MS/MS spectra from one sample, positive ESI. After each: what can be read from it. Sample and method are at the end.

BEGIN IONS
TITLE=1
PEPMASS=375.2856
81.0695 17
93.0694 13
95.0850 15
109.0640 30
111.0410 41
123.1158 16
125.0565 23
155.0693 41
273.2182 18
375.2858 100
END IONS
Likely formula C22H40O3 ([M+Na]+, ion C22H40NaO3+). Confidence 0.76. It comes off at 15.3 min.
Peak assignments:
  81.0695: C6H9+
  93.0694: C7H9+
  95.0850: C7H11+
  109.0640: C7H9O+
  111.0410: C4H8NaO2+
  123.1158: C9H15+
  125.0565: C5H10NaO2+
  155.0693: C8H11O3+
  273.2182: C17H30NaO+
  375.2858: precursor

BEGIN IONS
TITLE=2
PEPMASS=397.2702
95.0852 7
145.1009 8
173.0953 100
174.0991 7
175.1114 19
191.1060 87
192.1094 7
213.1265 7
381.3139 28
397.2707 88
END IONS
Best ion formula, uncertain: C24H38NaO3+. Confidence 0.51. It comes off at 15.0 min.
Peak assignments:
  95.0852: C7H11+
  145.1009: C11H13+
  173.0953: C12H13O+
  175.1114: C12H15O+
  191.1060: C12H15O2+
  213.1265: C15H17O+
  397.2707: precursor

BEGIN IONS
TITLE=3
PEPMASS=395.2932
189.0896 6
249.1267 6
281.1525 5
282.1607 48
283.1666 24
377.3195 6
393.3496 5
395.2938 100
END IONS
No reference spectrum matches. Formula candidates: C27H39O2+ (70% of fragment height). Assuming C27H39O2+: assigned ions: 281.1525 C19H21O2+, 189.0896 C12H13O2+. It comes off at 14.8 min.

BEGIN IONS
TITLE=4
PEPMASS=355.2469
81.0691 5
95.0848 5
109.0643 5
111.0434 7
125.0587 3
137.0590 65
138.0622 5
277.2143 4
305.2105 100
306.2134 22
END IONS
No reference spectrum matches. Formula candidates: C20H35O5+ (79% of fragment height). The first would be C20H34O5 as [M+H]+. Assuming C20H35O5+: main product ions: 305.2105 C19H29O3+, 277.2143 C18H29O2+, 137.0590 C8H9O2+, 111.0434 C6H7O2+, 109.0643 C7H9O+, 95.0848 C7H11+, 81.0691 C6H9+. It comes off at 10.9 min.

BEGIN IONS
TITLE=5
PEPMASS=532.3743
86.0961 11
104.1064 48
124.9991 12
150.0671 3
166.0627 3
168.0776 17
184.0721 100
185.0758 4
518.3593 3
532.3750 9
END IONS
Tentatively the lipid LPC O-20:3 (C28H54NO6P, [M+H]+). Confidence 0.60. It comes off at 11.7 min.
Peak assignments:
  86.0961: C5H12N+
  104.1064: C5H14NO+
  124.9991: C2H6O4P+
  168.0776: C5H15NO3P+
  184.0721: C5H15NO4P+
  532.3750: precursor

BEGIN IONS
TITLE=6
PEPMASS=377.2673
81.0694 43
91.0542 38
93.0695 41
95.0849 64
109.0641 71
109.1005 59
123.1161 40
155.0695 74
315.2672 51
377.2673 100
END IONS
Best ion formula, uncertain: C23H37O4+. Confidence 0.86. It comes off at 15.1 min.
Possible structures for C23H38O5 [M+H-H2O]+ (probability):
  Gemeprost, CCCCC(C)(C)C(O)C=CC1C(O)CC(=O)C1CCCCC=CC(=O)OC (10%)
  not listed (90%)
Peak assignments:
  81.0694: C6H9+
  91.0542: C7H7+
  93.0695: C7H9+
  95.0849: C7H11+
  109.0641: C7H9O+
  109.1005: C8H13+
  123.1161: C9H15+
  155.0695: C8H11O3+
  315.2672: C22H35O+ (CH2O3 lost)
  377.2673: precursor

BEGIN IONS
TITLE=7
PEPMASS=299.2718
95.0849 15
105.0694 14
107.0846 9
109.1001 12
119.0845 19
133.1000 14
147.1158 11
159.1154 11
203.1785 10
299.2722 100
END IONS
Best ion formula, uncertain: C22H35+. Confidence 0.70. It comes off at 12.6 min.
Peak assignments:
  95.0849: C7H11+
  105.0694: C8H9+
  107.0846: C8H11+
  109.1001: C8H13+
  119.0845: C9H11+
  133.1000: C10H13+
  147.1158: C11H15+
  159.1154: C12H15+
  203.1785: C15H23+ (C7H12 lost)
  299.2722: precursor

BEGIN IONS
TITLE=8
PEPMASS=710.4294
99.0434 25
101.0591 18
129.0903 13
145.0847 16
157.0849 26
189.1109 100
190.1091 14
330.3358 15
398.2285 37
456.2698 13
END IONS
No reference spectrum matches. No confident formula. It comes off at 13.0 min.

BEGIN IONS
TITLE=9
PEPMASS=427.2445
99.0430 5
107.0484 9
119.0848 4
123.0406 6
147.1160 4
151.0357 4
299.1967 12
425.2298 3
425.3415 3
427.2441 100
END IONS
Best ion formula, uncertain: C24H36NaO5+. Confidence 0.68. It comes off at 12.8 min.
Peak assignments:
  99.0430: C5H7O2+
  107.0484: C7H7O+
  119.0848: C9H11+
  123.0406: C5H8NaO2+
  147.1160: C11H15+
  151.0357: C6H8NaO3+
  299.1967: C18H28NaO2+
  427.2441: precursor

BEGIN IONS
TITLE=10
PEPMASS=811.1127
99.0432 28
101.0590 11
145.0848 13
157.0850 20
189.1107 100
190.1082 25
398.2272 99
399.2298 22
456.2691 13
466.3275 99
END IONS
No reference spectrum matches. No confident formula. It comes off at 12.4 min.

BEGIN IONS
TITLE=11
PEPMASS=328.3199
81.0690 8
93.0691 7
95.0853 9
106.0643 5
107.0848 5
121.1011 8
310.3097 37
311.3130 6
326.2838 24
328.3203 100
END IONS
Likely formula C20H41NO2 ([M+H]+, ion C20H42NO2+). Confidence 0.75. It comes off at 11.8 min.
Possible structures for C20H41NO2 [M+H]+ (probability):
  6-(13-hydroxytetradecyl)-2-methylpiperidin-3-ol, CC(O)CCCCCCCCCCCCC1CCC(O)C(C)N1 (24%)
  N,N-Dimethylsphingosine, CCCCCCCCCCCCCC=CC(O)C(CO)N(C)C (4%)
  not listed (72%)
Peak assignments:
  81.0690: C6H9+
  93.0691: C7H9+
  95.0853: C7H11+
  107.0848: C8H11+
  121.1011: C9H13+
  310.3097: C20H40NO+ (H2O lost)
  328.3203: precursor

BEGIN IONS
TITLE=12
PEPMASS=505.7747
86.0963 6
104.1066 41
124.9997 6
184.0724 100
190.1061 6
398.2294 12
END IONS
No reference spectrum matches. No confident formula. Small ions: 104.1066 C5H14NO+, 86.0963 C5H12N+. Commonly read as 104.1066 (choline), though other structures fit. It comes off at 10.6 min.

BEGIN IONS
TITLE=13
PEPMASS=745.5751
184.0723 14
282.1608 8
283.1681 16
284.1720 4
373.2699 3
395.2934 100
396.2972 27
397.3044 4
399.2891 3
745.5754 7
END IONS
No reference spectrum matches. Formula candidates: C42H82O8P+ (100% of fragment height). It comes off at 14.8 min.

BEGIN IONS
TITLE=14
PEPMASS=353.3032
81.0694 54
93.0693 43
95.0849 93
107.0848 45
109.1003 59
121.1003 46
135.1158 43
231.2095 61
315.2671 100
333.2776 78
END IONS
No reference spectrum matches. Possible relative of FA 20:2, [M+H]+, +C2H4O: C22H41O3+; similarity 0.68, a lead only. Formula candidates: C22H41O3+ (94% of fragment height). Assuming C22H41O3+: main product ions: 135.1158 C10H15+, 121.1003 C9H13+, 109.1003 C8H13+, 107.0848 C8H11+, 95.0849 C7H11+, 93.0693 C7H9+, 81.0694 C6H9+. It comes off at 12.6 min.

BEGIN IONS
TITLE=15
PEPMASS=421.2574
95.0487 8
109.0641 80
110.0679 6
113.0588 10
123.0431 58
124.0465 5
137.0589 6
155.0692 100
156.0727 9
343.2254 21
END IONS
Likely formula C24H36O6 ([M+H]+, ion C24H37O6+). Confidence 0.81. It comes off at 11.5 min.
Peak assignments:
  95.0487: C6H7O+
  109.0641: C7H9O+
  113.0588: C6H9O2+
  123.0431: C7H7O2+
  137.0589: C8H9O2+
  155.0692: C8H11O3+
  343.2254: C22H31O3+ (C2H6O3 lost)

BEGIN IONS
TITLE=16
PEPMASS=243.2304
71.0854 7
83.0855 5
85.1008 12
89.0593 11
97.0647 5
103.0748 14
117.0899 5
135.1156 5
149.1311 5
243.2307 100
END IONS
Tentatively the lipid FA 15:0 (C15H30O2, [M+H]+). Confidence 0.63. It comes off at 14.3 min.
Peak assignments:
  71.0854: C5H11+
  83.0855: C6H11+
  85.1008: C6H13+
  97.0647: C6H9O+
  103.0748: C5H11O2+
  117.0899: C6H13O2+
  243.2307: precursor

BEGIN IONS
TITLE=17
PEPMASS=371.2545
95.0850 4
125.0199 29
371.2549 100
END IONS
Composition C22H36NaO3+; not identified further. This ion alone may not settle the call. Confidence 0.98. It comes off at 13.4 min.
Peak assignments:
  95.0850: C7H11+
  125.0199: C4H6NaO3+
  371.2549: precursor

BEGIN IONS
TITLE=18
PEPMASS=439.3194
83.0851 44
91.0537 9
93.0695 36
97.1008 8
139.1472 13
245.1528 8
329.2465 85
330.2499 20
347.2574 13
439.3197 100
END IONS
Best ion formula, uncertain: C29H43O3+. Confidence 0.85. It comes off at 15.2 min.
Peak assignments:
  83.0851: C6H11+
  91.0537: C7H7+
  93.0695: C7H9+
  97.1008: C7H13+
  139.1472: C10H19+
  245.1528: C16H21O2+
  329.2465: C22H33O2+
  347.2574: C22H35O3+ (C7H8 lost)
  439.3197: precursor

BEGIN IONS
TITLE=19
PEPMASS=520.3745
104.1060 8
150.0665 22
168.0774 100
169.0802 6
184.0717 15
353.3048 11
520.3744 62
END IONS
Best ion formula, uncertain: C27H55NO6P+. Likely class: Glycerophospholipids. Confidence 0.74. It comes off at 11.7 min.
Peak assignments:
  104.1060: C5H14NO+
  168.0774: C5H15NO3P+
  184.0717: C5H15NO4P+
  353.3048: C22H41O3+
  520.3744: precursor

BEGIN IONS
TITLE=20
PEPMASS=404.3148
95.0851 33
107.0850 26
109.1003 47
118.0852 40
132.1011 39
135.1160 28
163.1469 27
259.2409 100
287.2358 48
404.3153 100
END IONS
Likely formula C25H41NO3 ([M+H]+, ion C25H42NO3+). Likely class: Prenol lipids. Confidence 0.89. It comes off at 13.6 min.
Peak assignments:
  95.0851: C7H11+
  107.0850: C8H11+
  109.1003: C8H13+
  118.0852: C5H12NO2+
  132.1011: C6H14NO2+
  135.1160: C10H15+
  163.1469: C12H19+
  259.2409: C19H31+
  287.2358: C20H31O+
  404.3153: precursor

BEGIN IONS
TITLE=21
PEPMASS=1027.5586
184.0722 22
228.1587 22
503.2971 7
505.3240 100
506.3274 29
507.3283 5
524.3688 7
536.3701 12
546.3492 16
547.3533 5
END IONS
Best ion formula, uncertain: C52H87N2O14S2+. Confidence 0.61. It comes off at 11.3 min.
Peak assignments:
  184.0722: C9H12O4+•
  228.1587: C12H22NO3+

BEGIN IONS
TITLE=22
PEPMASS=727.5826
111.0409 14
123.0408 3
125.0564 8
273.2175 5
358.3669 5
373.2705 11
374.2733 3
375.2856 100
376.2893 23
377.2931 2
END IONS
Likely CC(=O)OCCC(C)CCC1C(C)(O)CCC2C(C)(C)CCCC21C or a close isomer (C22H40O3, [2M+Na]+). This ion alone may not settle the call. Confidence 0.71. It comes off at 15.3 min.
Peak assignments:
  111.0409: C4H8NaO2+
  125.0564: C5H10NaO2+
  273.2175: C17H30NaO+

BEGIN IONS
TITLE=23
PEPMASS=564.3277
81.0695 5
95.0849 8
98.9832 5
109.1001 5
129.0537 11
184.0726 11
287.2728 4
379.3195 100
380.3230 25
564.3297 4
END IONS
Likely formula C27H50NO9P ([M+H]+, ion C27H51NO9P+). Likely class: Glycerophospholipids. Confidence 0.99. It comes off at 11.9 min.
Peak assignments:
  81.0695: C6H9+
  95.0849: C7H11+
  98.9832: H4O4P+
  109.1001: C8H13+
  129.0537: C6H9O3+
  184.0726: C5H15NO4P+
  287.2728: C21H35+
  379.3195: C24H43O3+
  564.3297: precursor

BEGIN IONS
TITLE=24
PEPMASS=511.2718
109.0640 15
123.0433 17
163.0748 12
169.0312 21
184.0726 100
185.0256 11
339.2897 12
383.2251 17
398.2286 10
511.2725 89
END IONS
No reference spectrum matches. No confident formula. It comes off at 10.0 min.

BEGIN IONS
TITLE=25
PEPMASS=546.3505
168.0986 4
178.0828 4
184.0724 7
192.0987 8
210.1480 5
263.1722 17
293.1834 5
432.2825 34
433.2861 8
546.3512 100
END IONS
Best ion formula, uncertain: C28H49N3NaO6+. Confidence 0.64. It comes off at 11.2 min.
Peak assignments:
  168.0986: C7H15NNaO2+
  178.0828: C8H13NNaO2+
  184.0724: C10H11NNaO+
  192.0987: C9H15NNaO2+
  210.1480: C12H20NO2+
  263.1722: C13H24N2NaO2+
  546.3512: precursor

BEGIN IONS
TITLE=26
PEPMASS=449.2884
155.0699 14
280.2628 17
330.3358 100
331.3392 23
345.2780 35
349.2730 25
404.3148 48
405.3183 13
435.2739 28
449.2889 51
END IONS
Best ion formula, uncertain: C26H41O6+. It comes off at 13.1 min.

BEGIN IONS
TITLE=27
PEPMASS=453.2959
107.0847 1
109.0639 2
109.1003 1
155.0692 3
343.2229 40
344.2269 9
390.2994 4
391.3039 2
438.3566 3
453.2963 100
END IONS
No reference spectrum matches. Formula candidates: C24H41N2O6+ (82% of fragment height). It comes off at 14.3 min.

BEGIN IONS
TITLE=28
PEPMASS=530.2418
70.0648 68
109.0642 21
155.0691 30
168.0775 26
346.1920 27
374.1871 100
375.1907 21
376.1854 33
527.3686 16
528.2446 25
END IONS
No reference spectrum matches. No confident formula. Small ions: 70.0648 C4H8N+. Commonly read as 70.0648 (proline immonium), though other structures fit. It comes off at 11.3 min.

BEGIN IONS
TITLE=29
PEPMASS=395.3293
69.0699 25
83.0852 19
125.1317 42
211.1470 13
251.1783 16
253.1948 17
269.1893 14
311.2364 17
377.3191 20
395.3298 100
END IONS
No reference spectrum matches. No confident formula. Mass differences fit H2O to 377.3191. Small ions: 125.1317 C9H17+, 83.0852 C6H11+, 69.0699 C5H9+. It comes off at 13.5 min.

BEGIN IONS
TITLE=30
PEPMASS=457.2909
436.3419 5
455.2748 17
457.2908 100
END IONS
Composition C26H42NaO5+; not identified further. This ion alone may not settle the call. It comes off at 12.9 min.

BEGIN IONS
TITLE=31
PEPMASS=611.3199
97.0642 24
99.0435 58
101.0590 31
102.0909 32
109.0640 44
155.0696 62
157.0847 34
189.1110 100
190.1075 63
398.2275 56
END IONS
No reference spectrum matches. No confident formula. It comes off at 12.0 min.

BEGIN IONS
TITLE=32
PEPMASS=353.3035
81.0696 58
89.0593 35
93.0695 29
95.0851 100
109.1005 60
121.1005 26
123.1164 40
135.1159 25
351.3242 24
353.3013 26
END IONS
Likely CC(=O)OCCC(C)CCC1C(C)(O)CCC2C(C)(C)CCCC21C or a close isomer (C22H40O3, [M+H]+). Confidence 0.77. It comes off at 15.3 min.
Possible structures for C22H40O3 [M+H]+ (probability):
  CC(=O)OCCC(C)CCC1C(C)(O)CCC2C(C)(C)CCCC21C (27%)
  not listed (73%)
Peak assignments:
  81.0696: C6H9+
  93.0695: C7H9+
  95.0851: C7H11+
  109.1005: C8H13+
  121.1005: C9H13+
  123.1164: C9H15+
  135.1159: C10H15+
  353.3013: precursor

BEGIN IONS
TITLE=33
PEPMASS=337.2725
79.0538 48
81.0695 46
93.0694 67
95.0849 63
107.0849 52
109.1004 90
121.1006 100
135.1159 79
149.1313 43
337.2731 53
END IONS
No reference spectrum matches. Formula candidates: C21H37O3+ (100% of fragment height). Assuming C21H37O3+: fragment formulas: 149.1313 C11H17+, 135.1159 C10H15+, 121.1006 C9H13+, 109.1004 C8H13+, 107.0849 C8H11+, 95.0849 C7H11+, 93.0694 C7H9+, 81.0695 C6H9+, 79.0538 C6H7+. It comes off at 13.9 min.

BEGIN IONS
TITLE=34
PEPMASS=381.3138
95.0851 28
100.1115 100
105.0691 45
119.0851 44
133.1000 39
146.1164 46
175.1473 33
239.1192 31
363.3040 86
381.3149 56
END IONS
Best ion formula, uncertain: C27H41O+. A better scan would help confirm this. Confidence 0.88. It comes off at 12.8 min.
Peak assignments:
  95.0851: C7H11+
  105.0691: C8H9+
  119.0851: C9H11+
  133.1000: C10H13+
  175.1473: C13H19+
  363.3040: C27H39+ (H2O lost)
  381.3149: precursor

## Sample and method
Sample origin: Discodermia (sponge)
Material: frozen sponge tissue
Setting: Solomon Islands
Method: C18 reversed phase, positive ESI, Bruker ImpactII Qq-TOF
Extract: dichloromethane-methanol (1:1)
Title: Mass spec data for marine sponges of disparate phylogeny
Keywords: Marine sponge, Natural products
